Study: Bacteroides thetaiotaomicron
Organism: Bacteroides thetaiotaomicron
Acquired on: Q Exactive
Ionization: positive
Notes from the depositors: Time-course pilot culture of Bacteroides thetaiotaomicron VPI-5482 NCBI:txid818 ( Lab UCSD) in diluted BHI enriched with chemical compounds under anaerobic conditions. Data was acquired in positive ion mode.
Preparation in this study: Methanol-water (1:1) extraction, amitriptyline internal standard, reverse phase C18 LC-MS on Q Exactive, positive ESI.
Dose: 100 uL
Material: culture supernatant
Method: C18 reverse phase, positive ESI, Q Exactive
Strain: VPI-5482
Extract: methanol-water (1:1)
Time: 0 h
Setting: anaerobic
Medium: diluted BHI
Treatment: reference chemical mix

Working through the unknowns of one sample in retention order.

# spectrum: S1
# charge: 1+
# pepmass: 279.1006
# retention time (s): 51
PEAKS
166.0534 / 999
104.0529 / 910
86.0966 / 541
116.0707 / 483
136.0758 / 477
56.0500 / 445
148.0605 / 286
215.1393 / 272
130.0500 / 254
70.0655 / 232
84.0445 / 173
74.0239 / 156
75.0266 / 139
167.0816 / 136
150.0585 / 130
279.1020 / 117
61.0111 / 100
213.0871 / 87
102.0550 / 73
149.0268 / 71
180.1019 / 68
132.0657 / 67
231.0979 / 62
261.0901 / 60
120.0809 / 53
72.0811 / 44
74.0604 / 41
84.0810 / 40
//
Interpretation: Ion C10H19N2O5S+, likely [M+H]+ of C10H18N2O5S; structure open. Likely class: Carboxylic acids and derivatives.
Peak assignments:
  56.0500: C3H6N+
  61.0111: C2H5S+
  70.0655: C4H8N+
  72.0811: C4H10N+
  74.0239: C2H4NO2+
  74.0604: C3H8NO+
  75.0266: C3H7S+
  84.0445: C4H6NO+
  86.0966: C5H12N+
  102.0550: C4H8NO2+
  104.0529: C4H10NS+
  116.0707: C5H10NO2+
  120.0809: C8H10N+
  130.0500: C5H8NO3+
  132.0657: C5H10NO3+
  136.0758: C8H10NO+
  148.0605: C5H10NO4+
  149.0268: C5H9O3S+
  150.0585: C5H12NO2S+
  166.0534: C5H12NO3S+
  167.0816: C8H11N2O2+
  180.1019: C10H14NO2+ (loss of H5NO3S)
  213.0871: C9H13N2O4+ (loss of CH6OS)
  215.1393: C10H19N2O3+ (loss of O2S)
  231.0979: C9H15N2O5+ (loss of CH4S)
  261.0901: C10H17N2O4S+ (loss of H2O)
  279.1020: C10H19N2O5S+ (precursor)
Structure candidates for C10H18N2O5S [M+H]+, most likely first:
  Met-Glu, CSCCC(N)C(=O)NC(CCC(=O)O)C(=O)O (15%)
  gamma-Glutamylmethionine, CSCCC(NC(=O)CCC(N)C(=O)O)C(=O)O (13%)
  other (72%)

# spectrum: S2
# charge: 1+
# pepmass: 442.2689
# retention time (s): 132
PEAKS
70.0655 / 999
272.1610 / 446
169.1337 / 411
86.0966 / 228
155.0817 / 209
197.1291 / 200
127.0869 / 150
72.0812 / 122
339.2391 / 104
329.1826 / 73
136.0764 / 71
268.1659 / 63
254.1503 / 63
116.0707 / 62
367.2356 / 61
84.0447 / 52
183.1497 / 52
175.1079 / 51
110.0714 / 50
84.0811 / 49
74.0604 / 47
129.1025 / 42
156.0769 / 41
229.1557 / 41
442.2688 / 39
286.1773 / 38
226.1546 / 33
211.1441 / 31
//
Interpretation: [M+H]+ of C20H35N5O6; a weak lead is CCC(C)C(N)C(=O)N1CCCC1C(=O)NCC(=O)NC(C(=O)NCC(=O)O)C(C)C or something close to it. Likely class: Polypeptides.
Peak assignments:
  70.0655: C4H8N+
  72.0812: C4H10N+
  74.0604: C3H8NO+
  84.0447: C4H6NO+
  84.0811: C5H10N+
  86.0966: C5H12N+
  110.0714: C5H8N3+
  116.0707: C5H10NO2+
  127.0869: C6H11N2O+
  129.1025: C6H13N2O+
  136.0764: C8H10NO+
  155.0817: C7H11N2O2+
  156.0769: C6H10N3O2+
  169.1337: C9H17N2O+
  175.1079: C7H15N2O3+
  183.1497: C10H19N2O+
  197.1291: C10H17N2O2+
  229.1557: C11H21N2O3+
  254.1503: C12H20N3O3+
  268.1659: C13H22N3O3+
  272.1610: C12H22N3O4+
  329.1826: C14H25N4O5+
  339.2391: C17H31N4O3+
  442.2688: C20H36N5O6+ (precursor)

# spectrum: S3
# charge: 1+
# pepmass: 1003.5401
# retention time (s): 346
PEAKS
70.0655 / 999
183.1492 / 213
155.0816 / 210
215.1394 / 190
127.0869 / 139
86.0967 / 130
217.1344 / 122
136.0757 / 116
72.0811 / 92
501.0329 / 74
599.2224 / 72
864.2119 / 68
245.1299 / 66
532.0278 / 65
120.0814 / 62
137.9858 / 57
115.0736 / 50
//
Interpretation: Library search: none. No formula scored well. Low-mass fragments fit 155.0816 C7H11N2O2+, 136.0757 C8H10NO+, 127.0869 C6H11N2O+, 120.0814 C8H10N+, 86.0967 C5H12N+, 72.0811 C4H10N+, 70.0655 C4H8N+.

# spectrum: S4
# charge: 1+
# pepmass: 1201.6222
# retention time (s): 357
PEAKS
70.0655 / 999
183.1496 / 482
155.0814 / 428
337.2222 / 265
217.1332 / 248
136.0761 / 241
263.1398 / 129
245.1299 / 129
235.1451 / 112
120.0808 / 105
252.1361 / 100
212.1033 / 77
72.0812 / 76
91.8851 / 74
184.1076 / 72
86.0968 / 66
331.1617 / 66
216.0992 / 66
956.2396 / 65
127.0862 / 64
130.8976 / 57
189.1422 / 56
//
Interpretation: [M+H]+ of C59H84N12O15; a weak lead is CCC(C)C(NC(=O)C1CCCN1C(=O)CNC(=O)C1CCCN1C(=O)C(Cc1ccccc1)NC(=O)C1CCCN1C(=O)C(N)Cc1ccc(O)cc1)C(=O)N1CCCC1C(=O)NC(CC(N)=O)C(=O)NC(CO)C(=O)NC(CC(C)C)C(=O)O or something close to it.
Peak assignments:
  70.0655: C4H8N+
  72.0812: C4H10N+
  86.0968: C5H12N+
  120.0808: C8H10N+
  127.0862: C6H11N2O+
  136.0761: C8H10NO+
  155.0814: C7H11N2O2+
  183.1496: C10H19N2O+
  184.1076: C8H14N3O2+
  212.1033: C9H14N3O3+
  216.0992: C9H10N7+
  217.1332: C13H17N2O+
  235.1451: C13H19N2O2+
  263.1398: C14H19N2O3+

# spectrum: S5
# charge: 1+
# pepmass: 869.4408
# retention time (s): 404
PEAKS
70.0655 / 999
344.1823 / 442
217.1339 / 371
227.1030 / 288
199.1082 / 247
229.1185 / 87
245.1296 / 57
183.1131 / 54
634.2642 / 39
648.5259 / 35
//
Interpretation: Ion C42H61N8O12+, likely [M+H]+ of C42H60N8O12; structure open.
Peak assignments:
  70.0655: C4H8N+
  183.1131: C9H15N2O2+
  199.1082: C9H15N2O3+
  217.1339: C13H17N2O+
  227.1030: C10H15N2O4+
  229.1185: C10H17N2O4+
  245.1296: C14H17N2O2+

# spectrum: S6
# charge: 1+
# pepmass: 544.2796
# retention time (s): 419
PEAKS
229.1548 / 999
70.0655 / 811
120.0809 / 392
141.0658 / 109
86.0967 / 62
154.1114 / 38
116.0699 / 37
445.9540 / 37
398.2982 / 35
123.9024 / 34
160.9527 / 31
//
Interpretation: Ion C27H38N5O7+, likely [M+H]+ of C27H37N5O7; structure open. Likely class: Polypeptides.
Peak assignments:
  70.0655: C4H8N+
  86.0967: C5H12N+
  120.0809: C8H10N+
  141.0658: C6H9N2O2+
  229.1548: C11H21N2O3+

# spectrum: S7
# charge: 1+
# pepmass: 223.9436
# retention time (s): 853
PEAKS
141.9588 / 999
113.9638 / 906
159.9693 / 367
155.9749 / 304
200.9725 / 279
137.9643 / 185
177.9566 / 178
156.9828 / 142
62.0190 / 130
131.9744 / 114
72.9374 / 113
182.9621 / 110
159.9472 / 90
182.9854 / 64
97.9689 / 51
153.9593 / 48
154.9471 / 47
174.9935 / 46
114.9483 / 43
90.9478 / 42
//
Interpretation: Likely inorganic or metal-containing ion.
